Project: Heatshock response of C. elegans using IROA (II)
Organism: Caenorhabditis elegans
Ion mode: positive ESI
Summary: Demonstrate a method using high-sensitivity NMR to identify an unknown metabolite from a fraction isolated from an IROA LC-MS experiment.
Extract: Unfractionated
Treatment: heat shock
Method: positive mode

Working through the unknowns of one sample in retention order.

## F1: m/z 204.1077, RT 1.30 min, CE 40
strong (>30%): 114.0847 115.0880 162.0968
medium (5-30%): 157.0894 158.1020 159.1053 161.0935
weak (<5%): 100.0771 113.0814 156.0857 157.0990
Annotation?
Mass differences fit C2H2O to 162.0968, CH2O2 to 158.1020.

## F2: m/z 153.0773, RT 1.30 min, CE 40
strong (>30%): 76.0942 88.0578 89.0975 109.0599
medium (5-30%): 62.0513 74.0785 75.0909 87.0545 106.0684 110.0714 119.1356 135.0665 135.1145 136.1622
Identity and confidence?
Fragments with one fitting formula: 135.0665 C6H7N4+, 110.0714 C5H8N3+. The spectrum may be mixed.

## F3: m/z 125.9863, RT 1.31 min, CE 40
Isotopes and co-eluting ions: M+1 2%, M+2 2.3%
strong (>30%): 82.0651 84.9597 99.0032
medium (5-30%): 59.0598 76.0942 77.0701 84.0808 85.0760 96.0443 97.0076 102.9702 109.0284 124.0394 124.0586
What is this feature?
Unknown.
